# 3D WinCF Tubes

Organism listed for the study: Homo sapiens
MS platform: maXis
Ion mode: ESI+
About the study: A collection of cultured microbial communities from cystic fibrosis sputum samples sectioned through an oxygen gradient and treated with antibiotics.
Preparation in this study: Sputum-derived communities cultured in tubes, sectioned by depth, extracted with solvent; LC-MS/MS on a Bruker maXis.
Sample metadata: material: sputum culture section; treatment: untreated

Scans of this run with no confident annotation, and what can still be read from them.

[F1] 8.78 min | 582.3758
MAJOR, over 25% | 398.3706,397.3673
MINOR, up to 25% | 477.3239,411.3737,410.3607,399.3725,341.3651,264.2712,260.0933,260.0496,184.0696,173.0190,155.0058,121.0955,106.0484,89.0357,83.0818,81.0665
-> Probably LPS 22:0, C28H56NO9P, as [M+H]+.
Peak formulas, by exact mass: 410.3607 C25H48NO3+; 397.3673 C25H49O3+; 173.0190 C3H10O6P+; 106.0484 C3H8NO3+

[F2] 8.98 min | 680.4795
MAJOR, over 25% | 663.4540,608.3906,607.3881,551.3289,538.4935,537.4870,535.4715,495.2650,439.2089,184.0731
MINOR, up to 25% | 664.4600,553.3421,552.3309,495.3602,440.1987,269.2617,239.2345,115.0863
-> Best ion formula, uncertain: C42H67NO4P+. Class: Organic phosphoric acids and derivatives.
Peak formulas, by exact mass: 663.4540 C42H64O4P+ (loss of NH3); 607.3881 C38H56O4P+ (loss of C4H11N); 553.3421 C34H50O4P+; 551.3289 C34H48O4P+; 538.4935 C37H64NO+; 495.3602 C29H52O4P+; 495.2650 C30H40O4P+; 440.1987 C25H31NO4P+; 239.2345 C16H31O+

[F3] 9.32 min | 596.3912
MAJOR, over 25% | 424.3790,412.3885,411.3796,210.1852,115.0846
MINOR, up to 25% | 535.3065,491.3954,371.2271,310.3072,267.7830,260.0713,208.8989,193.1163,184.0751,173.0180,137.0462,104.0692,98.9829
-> A weak lead: PS O-23:0, C29H58NO9P, [M+H]+.

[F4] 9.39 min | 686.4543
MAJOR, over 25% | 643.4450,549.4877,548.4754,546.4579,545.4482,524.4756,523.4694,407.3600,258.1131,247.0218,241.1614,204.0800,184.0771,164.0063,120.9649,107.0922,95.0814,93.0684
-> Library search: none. Formula: undetermined. Losses from the precursor: HNCO to 643.4450.

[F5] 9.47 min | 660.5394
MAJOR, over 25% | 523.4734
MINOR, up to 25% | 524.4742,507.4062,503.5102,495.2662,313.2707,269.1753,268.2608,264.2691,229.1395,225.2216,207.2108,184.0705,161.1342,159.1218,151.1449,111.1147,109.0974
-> Best ion formula, uncertain: C37H74NO8+.
Peak formulas, by exact mass: 313.2707 C19H37O3+; 269.1753 C15H25O4+; 268.2608 C17H34NO+; 264.2691 C18H34N+; 225.2216 C15H29O+; 207.2108 C15H27+

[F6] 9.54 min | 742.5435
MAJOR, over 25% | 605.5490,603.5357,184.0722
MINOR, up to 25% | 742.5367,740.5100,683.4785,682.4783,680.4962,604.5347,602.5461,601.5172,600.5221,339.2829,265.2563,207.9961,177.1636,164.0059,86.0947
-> Best ion formula, uncertain: C41H77NO8P+. Class: Glycerophospholipids. This scan alone may not settle the call.
Peak formulas, by exact mass: 742.5367 C41H77NO8P+ (precursor); 682.4783 C38H69NO7P+ (loss of C3H8O); 680.4962 C39H71NO6P+ (loss of C2H6O2); 605.5490 C39H73O4+; 603.5357 C39H71O4+; 602.5461 C39H72NO3+; 601.5172 C39H69O4+; 177.1636 C13H21+

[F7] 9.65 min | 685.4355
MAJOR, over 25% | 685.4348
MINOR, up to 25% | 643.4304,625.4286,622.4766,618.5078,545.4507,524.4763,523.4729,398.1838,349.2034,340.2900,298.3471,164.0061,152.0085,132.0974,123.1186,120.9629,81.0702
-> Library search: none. Formula: undetermined. By mass alone: 81.0702 C6H9+.

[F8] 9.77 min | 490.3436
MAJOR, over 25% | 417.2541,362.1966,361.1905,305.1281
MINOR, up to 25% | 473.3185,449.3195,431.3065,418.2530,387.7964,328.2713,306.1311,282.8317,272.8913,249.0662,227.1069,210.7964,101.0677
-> Best ion formula, uncertain: C31H44N3O2+. This scan alone may not settle the call.
Peak formulas, by exact mass: 473.3185 C31H41N2O2+ (loss of NH3); 431.3065 C29H39N2O+ (loss of C2H5NO); 417.2541 C27H33N2O2+ (loss of C4H11N); 361.1905 C23H25N2O2+; 328.2713 C21H34N3+; 305.1281 C19H17N2O2+; 249.0662 C15H9N2O2+; 227.1069 C15H15O2+

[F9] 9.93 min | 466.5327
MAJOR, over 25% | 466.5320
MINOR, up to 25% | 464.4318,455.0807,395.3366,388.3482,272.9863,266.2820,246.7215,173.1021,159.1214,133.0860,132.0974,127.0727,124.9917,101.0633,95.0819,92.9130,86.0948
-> Best ion formula, uncertain: C32H68N+. This scan alone may not settle the call.

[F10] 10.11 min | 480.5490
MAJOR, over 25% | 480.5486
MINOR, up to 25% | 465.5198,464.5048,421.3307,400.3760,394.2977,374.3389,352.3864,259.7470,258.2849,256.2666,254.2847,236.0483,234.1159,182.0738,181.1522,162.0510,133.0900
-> Best ion formula, uncertain: C33H70N+.

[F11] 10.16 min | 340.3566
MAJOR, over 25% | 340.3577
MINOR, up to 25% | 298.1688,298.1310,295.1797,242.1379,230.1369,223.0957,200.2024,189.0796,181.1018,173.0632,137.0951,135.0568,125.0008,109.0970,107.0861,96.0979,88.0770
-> Best ion formula, uncertain: C22H46NO+. This spectrum alone may not be enough to confirm it.

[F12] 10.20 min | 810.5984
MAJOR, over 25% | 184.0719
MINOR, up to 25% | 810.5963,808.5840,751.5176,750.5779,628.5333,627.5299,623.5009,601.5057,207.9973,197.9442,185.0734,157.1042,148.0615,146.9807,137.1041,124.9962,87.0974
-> Probably PC 38:4, C46H84NO8P, as [M+H]+.
Peak formulas, by exact mass: 810.5963 C46H85NO8P+ (precursor); 750.5779 C44H81NO6P+ (loss of C2H4O2); 627.5299 C41H71O4+; 623.5009 C34H72O7P+; 197.9442 C2HNO8P+

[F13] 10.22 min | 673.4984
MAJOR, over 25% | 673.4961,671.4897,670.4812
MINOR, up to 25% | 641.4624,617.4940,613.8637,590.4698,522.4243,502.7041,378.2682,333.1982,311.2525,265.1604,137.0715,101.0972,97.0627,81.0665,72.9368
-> Best ion formula, uncertain: C39H70NaO7+. This ion alone may not settle the call.

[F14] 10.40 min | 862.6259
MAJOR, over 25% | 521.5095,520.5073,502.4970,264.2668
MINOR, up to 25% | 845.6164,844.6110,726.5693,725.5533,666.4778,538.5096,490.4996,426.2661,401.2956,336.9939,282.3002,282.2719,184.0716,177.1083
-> C46H88NO13+; most likely C46H87NO13 as [M+H]+. No structure assigned. Class: Sphingolipids.
Peak formulas, by exact mass: 844.6110 C46H86NO12+ (loss of H2O); 725.5533 C42H77O9+; 666.4778 C34H68NO11+; 520.5073 C34H66NO2+; 502.4970 C34H64NO+; 490.4996 C33H64NO+; 264.2668 C18H34N+

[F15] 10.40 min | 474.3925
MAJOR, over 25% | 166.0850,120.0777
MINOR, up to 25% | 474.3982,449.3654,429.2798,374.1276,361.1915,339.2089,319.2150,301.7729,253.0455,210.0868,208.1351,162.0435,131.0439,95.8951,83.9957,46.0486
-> C30H52NO3+; most likely C30H51NO3 as [M+H]+. No structure assigned. Class: Carboxylic acids and derivatives.
Peak formulas, by exact mass: 474.3982 C30H52NO3+ (precursor); 166.0850 C9H12NO2+
Chance of each structure for C30H51NO3 [M+H]+: Phe-C21:0, CCCCCCCCCCCCCCCCCCCCC(=O)NC(Cc1ccccc1)C(=O)O (in silico) 0.08; propan-2-yl (2S)-2-(octadecanoylamino)-3-phenylpropanoate, CCCCCCCCCCCCCCCCCC(=O)NC(Cc1ccccc1)C(=O)OC(C)C 0.04; something else 0.88
